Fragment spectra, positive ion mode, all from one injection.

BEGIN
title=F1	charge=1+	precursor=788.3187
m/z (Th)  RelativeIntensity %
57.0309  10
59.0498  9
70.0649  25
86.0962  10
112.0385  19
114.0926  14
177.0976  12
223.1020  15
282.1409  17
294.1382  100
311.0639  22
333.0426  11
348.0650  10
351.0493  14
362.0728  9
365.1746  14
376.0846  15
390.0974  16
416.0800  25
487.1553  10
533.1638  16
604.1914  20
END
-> Small ions: 114.0926 C6H12NO+, 86.0962 C5H12N+, 70.0649 C4H8N+, 59.0498 C3H7O+. Possible markers: 70.0649 (proline immonium). tR 2.3 min.

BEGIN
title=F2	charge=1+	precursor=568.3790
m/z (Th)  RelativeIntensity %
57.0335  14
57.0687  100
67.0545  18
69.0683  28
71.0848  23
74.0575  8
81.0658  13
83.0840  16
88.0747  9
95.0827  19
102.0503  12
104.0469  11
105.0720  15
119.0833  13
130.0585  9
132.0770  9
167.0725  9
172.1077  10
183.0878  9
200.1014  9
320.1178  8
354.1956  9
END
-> Small ions: 88.0747 C4H10NO+, 83.0840 C6H11+, 71.0848 C5H11+, 69.0683 C5H9+, 67.0545 C5H7+, 57.0687 C4H9+, 57.0335 C3H5O+. tR 2.7 min.

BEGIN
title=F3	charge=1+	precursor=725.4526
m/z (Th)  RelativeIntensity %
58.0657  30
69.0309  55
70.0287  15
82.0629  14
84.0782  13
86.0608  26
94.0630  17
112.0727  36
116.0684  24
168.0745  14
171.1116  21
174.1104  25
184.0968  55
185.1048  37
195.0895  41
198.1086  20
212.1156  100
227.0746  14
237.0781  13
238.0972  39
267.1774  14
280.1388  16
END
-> Small ions: 86.0608 C4H8NO+, 70.0287 C3H4NO+, 58.0657 C3H8N+. tR 1.8 min.

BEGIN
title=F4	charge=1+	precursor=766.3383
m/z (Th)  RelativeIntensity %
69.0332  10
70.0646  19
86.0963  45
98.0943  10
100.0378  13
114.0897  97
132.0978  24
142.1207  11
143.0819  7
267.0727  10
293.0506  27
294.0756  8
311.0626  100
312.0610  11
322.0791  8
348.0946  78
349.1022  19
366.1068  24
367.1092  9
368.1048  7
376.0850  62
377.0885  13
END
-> Small ions: 86.0963 C5H12N+, 70.0646 C4H8N+. Possible markers: 86.0963 (leucine or isoleucine immonium), 70.0646 (proline immonium). tR 2.3 min.

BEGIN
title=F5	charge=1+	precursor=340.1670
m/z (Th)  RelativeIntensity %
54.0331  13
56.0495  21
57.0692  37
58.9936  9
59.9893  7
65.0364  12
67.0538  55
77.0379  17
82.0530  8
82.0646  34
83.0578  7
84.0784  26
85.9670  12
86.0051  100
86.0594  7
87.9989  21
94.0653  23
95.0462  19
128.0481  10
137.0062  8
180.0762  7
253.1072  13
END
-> Small ions: 94.0653 C6H8N+, 86.0594 C4H8NO+, 57.0692 C4H9+, 56.0495 C3H6N+, 54.0331 C3H4N+. Formula candidates: C16H26N3O3S+ (score 0.18, explains 79%). tR 1.6 min.

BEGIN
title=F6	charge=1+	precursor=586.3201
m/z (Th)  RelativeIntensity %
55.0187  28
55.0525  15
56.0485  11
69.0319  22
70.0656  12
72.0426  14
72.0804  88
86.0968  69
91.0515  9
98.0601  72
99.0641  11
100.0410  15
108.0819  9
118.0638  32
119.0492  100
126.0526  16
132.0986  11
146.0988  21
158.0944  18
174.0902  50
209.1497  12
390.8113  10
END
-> Small ions: 108.0819 C7H10N+, 86.0968 C5H12N+, 72.0804 C4H10N+, 72.0426 C3H6NO+, 70.0656 C4H8N+, 56.0485 C3H6N+, 55.0525 C4H7+, 55.0187 C3H3O+. Possible markers: 86.0968 (leucine or isoleucine immonium). tR 1.8 min.

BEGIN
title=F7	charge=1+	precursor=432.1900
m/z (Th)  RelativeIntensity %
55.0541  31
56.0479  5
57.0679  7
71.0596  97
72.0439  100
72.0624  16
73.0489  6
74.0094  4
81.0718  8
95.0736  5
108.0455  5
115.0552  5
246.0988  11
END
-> Small ions: 72.0439 C3H6NO+, 71.0596 C3H7N2+, 56.0479 C3H6N+, 55.0541 C4H7+. Formula candidates: C25H26N3O4+ (score 0.27, explains 74%). tR 2.5 min.

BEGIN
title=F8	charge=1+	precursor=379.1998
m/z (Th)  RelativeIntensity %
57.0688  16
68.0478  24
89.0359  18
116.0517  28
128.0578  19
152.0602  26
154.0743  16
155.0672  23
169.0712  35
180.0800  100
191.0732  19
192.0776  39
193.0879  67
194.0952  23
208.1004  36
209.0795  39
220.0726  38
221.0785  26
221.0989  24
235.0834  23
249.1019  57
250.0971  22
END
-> Small ions: 57.0688 C4H9+. tR 1.8 min.

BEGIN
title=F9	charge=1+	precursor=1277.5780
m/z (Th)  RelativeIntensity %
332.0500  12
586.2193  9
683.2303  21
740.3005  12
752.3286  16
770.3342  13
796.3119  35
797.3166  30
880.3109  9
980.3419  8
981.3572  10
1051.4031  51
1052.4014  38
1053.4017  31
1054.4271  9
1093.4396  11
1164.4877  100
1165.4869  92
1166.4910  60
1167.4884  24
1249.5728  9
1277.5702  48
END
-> Best ion formula, uncertain: C61H82N12NaO17+. tR 2.2 min.

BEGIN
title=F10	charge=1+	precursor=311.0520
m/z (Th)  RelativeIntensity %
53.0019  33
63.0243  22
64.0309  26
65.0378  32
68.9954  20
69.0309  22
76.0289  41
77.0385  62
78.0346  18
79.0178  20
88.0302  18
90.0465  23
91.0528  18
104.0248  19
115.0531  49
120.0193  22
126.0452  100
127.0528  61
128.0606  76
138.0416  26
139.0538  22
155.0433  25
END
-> Small ions: 79.0178 C5H3O+, 77.0385 C6H5+. tR 1.8 min.

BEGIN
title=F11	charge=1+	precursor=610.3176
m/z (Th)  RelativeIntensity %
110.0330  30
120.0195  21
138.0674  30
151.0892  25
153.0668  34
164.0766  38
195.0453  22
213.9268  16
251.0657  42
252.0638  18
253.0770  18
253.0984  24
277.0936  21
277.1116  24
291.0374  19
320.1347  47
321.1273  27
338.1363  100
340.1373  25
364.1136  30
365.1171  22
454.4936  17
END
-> Small ions: 110.0330 C4H4N3O+. tR 1.6 min.

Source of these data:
Organism or sample type: Antarctic bacteria
Instrument: Agilent QTOF
Study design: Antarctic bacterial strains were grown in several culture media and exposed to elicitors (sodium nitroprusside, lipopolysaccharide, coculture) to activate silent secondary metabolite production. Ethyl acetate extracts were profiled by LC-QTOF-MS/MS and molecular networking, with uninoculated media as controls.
Medium: M2
Project: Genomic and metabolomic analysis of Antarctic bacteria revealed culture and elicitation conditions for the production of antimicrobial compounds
